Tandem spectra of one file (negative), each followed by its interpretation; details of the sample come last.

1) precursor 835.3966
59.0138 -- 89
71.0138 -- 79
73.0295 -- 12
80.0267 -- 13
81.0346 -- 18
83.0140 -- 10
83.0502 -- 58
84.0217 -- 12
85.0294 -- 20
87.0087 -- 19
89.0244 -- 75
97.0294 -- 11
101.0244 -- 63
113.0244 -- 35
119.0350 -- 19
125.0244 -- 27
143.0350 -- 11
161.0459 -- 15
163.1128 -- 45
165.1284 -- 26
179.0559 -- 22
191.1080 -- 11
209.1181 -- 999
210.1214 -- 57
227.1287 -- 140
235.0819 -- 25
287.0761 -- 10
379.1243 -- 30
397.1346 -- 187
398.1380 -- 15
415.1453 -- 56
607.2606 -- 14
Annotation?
Low-mass fragments fit 101.0244 C4H5O3-, 89.0244 C3H5O3-, 83.0502 C5H7O-, 71.0138 C3H3O2-, 59.0138 C2H3O2-. Collision energy 27.5.

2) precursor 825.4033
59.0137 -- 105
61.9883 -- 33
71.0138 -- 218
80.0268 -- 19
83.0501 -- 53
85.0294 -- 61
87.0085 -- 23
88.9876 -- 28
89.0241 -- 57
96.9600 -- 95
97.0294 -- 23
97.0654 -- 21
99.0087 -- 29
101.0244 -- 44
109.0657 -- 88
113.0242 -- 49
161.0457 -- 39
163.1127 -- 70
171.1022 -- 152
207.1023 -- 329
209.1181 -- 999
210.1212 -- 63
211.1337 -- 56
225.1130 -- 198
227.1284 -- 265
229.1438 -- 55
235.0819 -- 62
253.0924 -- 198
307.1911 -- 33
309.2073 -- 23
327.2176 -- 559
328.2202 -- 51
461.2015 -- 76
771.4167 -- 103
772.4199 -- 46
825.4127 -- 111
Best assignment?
Low-mass fragments fit 89.0241 C3H5O3-, 85.0294 C4H5O2-, 83.0501 C5H7O-, 71.0138 C3H3O2-, 59.0137 C2H3O2-. Collision energy 27.5.

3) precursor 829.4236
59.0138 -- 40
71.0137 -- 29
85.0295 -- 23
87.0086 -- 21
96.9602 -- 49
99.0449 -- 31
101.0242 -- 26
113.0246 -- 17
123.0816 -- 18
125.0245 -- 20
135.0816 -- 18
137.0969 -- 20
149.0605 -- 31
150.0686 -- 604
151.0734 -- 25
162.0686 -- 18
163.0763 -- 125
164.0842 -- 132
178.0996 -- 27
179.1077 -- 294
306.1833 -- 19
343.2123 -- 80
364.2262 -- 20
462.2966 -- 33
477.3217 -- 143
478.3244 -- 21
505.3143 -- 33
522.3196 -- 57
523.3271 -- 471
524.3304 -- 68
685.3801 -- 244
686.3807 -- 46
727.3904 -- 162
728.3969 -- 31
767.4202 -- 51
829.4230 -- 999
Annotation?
Best ion formula, uncertain: C41H65O17-. Collision energy 27.5.
Fragment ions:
59.0138 C2H3O2-
71.0137 C3H3O2-
99.0449 C5H7O2-
101.0242 C4H5O3-
149.0605 C9H9O2-
150.0686 C9H10O2-•
163.0763 C10H11O2-
164.0842 C10H12O2-•
179.1077 C11H15O2-
343.2123 C18H31O6-
477.3217 C28H45O6-
523.3271 C29H47O8-
685.3801 C35H57O13-
727.3904 C37H59O14-
829.4230 C41H65O17- precursor

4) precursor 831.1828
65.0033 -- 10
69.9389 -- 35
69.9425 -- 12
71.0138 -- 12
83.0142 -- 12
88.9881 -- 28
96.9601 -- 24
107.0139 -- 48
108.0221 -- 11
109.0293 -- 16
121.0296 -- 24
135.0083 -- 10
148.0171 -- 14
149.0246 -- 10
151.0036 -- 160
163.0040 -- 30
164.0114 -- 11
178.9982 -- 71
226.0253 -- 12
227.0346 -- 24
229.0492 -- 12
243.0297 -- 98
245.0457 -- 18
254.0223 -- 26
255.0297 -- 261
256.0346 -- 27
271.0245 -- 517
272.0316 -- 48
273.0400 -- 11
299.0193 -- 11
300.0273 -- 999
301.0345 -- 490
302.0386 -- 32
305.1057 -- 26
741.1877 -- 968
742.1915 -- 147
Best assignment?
Best ion formula, uncertain: C34H39O24-. Collision energy 27.5.
Fragment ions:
243.0297 C13H7O5-
300.0273 C15H8O7-•
741.1877 C32H37O20- loss of C2H2O4

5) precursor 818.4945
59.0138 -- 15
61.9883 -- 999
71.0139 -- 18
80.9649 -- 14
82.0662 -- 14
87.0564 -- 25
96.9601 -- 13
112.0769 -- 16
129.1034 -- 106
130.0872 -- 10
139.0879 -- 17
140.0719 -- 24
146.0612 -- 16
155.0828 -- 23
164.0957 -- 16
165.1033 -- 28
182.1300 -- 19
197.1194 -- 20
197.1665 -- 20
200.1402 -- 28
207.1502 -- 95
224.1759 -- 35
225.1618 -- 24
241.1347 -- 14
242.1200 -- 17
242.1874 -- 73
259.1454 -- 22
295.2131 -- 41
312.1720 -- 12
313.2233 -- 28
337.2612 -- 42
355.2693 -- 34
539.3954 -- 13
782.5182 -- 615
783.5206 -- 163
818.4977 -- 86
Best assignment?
Neutral losses: HCl to 782.5182. Low-mass fragments fit 129.1034 C6H13N2O-. Collision energy 27.5.

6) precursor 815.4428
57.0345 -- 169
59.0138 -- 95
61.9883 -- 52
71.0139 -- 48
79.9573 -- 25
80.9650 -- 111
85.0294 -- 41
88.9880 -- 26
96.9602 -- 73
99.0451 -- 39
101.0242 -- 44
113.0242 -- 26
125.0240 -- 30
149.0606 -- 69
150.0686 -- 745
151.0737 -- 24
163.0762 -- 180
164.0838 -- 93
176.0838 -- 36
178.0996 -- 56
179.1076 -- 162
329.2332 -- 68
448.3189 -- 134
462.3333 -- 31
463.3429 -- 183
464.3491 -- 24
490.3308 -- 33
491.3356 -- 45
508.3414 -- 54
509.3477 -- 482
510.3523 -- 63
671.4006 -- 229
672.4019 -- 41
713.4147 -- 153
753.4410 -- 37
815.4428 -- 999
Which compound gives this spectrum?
Best ion formula, uncertain: C41H67O16-. Collision energy 27.5.
Fragment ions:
57.0345 C3H5O-
59.0138 C2H3O2-
71.0139 C3H3O2-
85.0294 C4H5O2-
99.0451 C5H7O2-
101.0242 C4H5O3-
125.0240 C6H5O3-
149.0606 C9H9O2-
150.0686 C9H10O2-•
163.0762 C10H11O2-
164.0838 C10H12O2-•
179.1076 C11H15O2-
329.2332 C18H33O5-
448.3189 C27H44O5-•
463.3429 C28H47O5-
509.3477 C29H49O7-
671.4006 C35H59O12-
713.4147 C37H61O13-
815.4428 C41H67O16- precursor

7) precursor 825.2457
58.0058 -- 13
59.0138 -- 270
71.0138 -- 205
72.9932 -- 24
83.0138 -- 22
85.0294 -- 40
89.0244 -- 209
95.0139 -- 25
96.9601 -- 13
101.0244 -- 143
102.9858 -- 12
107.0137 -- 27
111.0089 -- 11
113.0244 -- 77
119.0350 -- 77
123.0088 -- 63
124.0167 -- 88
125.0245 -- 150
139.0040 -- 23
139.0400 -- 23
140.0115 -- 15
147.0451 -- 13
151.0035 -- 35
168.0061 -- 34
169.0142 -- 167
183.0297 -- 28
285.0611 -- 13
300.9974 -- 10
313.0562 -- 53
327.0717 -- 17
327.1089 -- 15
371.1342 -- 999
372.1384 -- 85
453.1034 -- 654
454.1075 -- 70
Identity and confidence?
Best ion formula, uncertain: C37H45O21-. Collision energy 27.5.
Fragment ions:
59.0138 C2H3O2-
71.0138 C3H3O2-
85.0294 C4H5O2-
89.0244 C3H5O3-
101.0244 C4H5O3-
113.0244 C5H5O3-
119.0350 C4H7O4-
125.0245 C6H5O3-
169.0142 C7H5O5-
313.0562 C13H13O9-
371.1342 C17H23O9-
453.1034 C20H21O12-

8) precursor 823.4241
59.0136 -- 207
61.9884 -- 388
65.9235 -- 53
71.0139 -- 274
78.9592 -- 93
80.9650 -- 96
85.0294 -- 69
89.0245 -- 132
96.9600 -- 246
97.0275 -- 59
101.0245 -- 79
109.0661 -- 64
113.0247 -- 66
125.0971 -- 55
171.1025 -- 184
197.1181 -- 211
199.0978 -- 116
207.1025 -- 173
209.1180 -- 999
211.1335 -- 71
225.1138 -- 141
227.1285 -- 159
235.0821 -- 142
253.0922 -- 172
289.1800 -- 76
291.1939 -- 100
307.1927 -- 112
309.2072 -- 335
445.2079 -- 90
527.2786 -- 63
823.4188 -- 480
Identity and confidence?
Low-mass fragments fit 125.0971 C8H13O-, 113.0247 C5H5O3-, 109.0661 C7H9O-, 101.0245 C4H5O3-, 89.0245 C3H5O3-, 85.0294 C4H5O2-, 71.0139 C3H3O2-, 59.0136 C2H3O2-. Collision energy 27.5.

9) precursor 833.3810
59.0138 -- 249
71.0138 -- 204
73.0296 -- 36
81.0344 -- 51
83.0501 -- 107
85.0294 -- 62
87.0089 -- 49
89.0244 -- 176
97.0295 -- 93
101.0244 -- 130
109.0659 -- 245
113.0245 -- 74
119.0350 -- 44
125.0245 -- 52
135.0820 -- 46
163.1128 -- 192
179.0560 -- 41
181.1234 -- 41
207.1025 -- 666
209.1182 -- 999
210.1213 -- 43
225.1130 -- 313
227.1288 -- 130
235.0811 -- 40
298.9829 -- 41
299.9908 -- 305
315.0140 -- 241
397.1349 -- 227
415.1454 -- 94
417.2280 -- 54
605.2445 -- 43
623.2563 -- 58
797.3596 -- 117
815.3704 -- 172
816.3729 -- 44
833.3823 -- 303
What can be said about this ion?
Best ion formula, uncertain: C39H61O19-. Collision energy 27.5.
Fragment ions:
59.0138 C2H3O2-
71.0138 C3H3O2-
81.0344 C5H5O-
83.0501 C5H7O-
85.0294 C4H5O2-
87.0089 C3H3O3-
89.0244 C3H5O3-
97.0295 C5H5O2-
101.0244 C4H5O3-
109.0659 C7H9O-
113.0245 C5H5O3-
119.0350 C4H7O4-
125.0245 C6H5O3-
135.0820 C9H11O-
163.1128 C11H15O-
179.0560 C6H11O6-
181.1234 C11H17O2-
207.1025 C12H15O3-
209.1182 C12H17O3-
225.1130 C12H17O4-
227.1288 C12H19O4-
397.1349 C15H25O12-
415.1454 C15H27O13-
417.2280 C24H33O6-
605.2445 C27H41O15-
623.2563 C27H43O16-
797.3596 C39H57O17- loss of 2 H2O
815.3704 C39H59O18- loss of H2O
833.3823 C39H61O19- precursor

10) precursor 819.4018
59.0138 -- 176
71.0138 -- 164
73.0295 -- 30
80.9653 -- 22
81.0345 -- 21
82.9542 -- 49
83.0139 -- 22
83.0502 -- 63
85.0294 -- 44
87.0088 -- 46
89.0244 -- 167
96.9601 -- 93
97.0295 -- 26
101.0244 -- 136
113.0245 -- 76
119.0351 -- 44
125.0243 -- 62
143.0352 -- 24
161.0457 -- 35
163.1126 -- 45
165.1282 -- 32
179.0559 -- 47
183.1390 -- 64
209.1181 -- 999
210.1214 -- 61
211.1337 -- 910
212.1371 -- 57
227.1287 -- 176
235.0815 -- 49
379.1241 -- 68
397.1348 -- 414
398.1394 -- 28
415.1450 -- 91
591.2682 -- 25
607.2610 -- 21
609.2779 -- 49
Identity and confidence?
Low-mass fragments fit 125.0243 C6H5O3-, 113.0245 C5H5O3-, 101.0244 C4H5O3-, 89.0244 C3H5O3-, 83.0502 C5H7O-, 71.0138 C3H3O2-, 59.0138 C2H3O2-. Commonly read as 89.0244 (lactate), though other structures fit. Collision energy 27.5.

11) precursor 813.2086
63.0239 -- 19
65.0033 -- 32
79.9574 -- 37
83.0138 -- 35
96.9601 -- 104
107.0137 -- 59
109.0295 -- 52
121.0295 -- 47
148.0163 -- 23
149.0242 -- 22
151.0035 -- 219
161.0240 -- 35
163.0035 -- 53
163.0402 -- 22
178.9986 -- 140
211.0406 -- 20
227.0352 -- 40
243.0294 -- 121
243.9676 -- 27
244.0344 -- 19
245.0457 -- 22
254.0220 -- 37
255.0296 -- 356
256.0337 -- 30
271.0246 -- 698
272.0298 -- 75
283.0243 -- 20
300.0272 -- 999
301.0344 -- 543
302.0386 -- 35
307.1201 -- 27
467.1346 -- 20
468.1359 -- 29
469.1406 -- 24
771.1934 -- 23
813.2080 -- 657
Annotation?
Tentatively CC(=O)OC1C(C)OC(OCC2OC(Oc3c(-c4ccc(O)c(O)c4)oc4cc(O)cc(O)c4c3=O)C(O)C(O)C2O)C(O)C1OC1OC(CO)C(O)C(O)C1O or a related isomer (C35H42O22, [M-H]-). Class: Flavonoids. Collision energy 27.5.
Fragment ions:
109.0295 C6H5O2-
121.0295 C7H5O2-
227.0352 C13H7O4-
243.0294 C13H7O5-
300.0272 C15H8O7-•
813.2080 C35H41O22- precursor

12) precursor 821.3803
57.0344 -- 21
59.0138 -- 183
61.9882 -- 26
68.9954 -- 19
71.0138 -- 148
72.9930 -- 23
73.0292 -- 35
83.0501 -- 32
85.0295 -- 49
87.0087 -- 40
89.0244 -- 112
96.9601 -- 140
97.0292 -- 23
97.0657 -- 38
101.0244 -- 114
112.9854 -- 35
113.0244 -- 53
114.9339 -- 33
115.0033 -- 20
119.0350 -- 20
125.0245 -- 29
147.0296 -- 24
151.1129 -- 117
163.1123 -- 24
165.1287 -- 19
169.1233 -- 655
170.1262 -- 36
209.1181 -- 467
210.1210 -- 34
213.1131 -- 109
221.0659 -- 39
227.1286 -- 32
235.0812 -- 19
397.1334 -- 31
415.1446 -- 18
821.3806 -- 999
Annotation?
Ion C38H61O19-, likely [M-H]- of C38H62O19; structure open. Collision energy 27.5.
Fragment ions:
59.0138 C2H3O2-
71.0138 C3H3O2-
73.0292 C3H5O2-
83.0501 C5H7O-
85.0295 C4H5O2-
87.0087 C3H3O3-
89.0244 C3H5O3-
97.0657 C6H9O-
101.0244 C4H5O3-
113.0244 C5H5O3-
125.0245 C6H5O3-
151.1129 C10H15O-
169.1233 C10H17O2-
209.1181 C12H17O3-
213.1131 C11H17O4-
227.1286 C12H19O4-
821.3806 C38H61O19- precursor

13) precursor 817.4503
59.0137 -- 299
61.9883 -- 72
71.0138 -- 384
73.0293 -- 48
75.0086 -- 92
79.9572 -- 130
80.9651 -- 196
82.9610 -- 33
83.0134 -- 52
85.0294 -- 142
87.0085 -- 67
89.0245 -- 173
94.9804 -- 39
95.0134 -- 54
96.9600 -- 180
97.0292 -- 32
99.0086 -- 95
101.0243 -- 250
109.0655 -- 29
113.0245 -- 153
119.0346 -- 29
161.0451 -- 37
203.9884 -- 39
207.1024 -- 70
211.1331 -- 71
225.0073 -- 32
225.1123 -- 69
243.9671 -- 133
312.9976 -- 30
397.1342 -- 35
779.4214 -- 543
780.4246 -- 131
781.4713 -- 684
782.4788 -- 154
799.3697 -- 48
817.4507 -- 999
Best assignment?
Best ion formula, uncertain: C42H70ClO13-. Collision energy 27.5.

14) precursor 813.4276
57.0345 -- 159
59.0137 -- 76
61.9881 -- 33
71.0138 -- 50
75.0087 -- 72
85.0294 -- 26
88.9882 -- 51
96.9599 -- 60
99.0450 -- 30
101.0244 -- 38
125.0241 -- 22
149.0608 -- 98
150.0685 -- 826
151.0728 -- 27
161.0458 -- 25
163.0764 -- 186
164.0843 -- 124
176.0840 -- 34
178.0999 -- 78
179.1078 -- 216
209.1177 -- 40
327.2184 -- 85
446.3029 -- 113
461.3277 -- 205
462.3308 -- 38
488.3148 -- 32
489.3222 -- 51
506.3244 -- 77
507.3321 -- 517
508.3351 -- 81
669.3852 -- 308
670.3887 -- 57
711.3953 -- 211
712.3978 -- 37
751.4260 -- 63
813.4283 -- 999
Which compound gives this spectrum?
Best ion formula, uncertain: C41H65O16-. Collision energy 27.5.
Fragment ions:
57.0345 C3H5O-
59.0137 C2H3O2-
71.0138 C3H3O2-
75.0087 C2H3O3-
88.9882 C2HO4-
101.0244 C4H5O3-
149.0608 C9H9O2-
150.0685 C9H10O2-•
163.0764 C10H11O2-
164.0843 C10H12O2-•
179.1078 C11H15O2-
327.2184 C18H31O5-
461.3277 C28H45O5-
489.3222 C29H45O6-
507.3321 C29H47O7-
669.3852 C35H57O12-
711.3953 C37H59O13-
813.4283 C41H65O16- precursor

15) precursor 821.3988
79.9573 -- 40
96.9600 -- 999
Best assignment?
Best ion formula, uncertain: C39H65O16S-. Collision energy 27.5.
Fragment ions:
96.9600 HO4S-

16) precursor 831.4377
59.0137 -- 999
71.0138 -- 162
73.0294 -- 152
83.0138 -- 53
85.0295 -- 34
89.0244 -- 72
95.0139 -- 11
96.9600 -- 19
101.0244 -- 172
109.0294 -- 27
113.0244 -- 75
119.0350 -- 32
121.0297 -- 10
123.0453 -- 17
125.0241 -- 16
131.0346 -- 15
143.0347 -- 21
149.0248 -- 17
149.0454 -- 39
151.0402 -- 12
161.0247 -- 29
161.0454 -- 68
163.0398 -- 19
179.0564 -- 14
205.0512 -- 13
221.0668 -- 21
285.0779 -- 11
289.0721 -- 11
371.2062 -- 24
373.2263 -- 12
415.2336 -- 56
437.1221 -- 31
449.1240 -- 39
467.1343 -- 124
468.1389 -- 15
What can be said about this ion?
Best ion formula, uncertain: C41H67O17-. Collision energy 27.5.
Fragment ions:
59.0137 C2H3O2-
71.0138 C3H3O2-
73.0294 C3H5O2-
83.0138 C4H3O2-
89.0244 C3H5O3-
101.0244 C4H5O3-
113.0244 C5H5O3-
161.0454 C6H9O5-
415.2336 C21H35O8-

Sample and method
Source given for the study: Camellia sinensis
Acquired on: Q Exactive
Project: Reference metabolome of Camellia sinensis, several tissues, redundant spectra removed
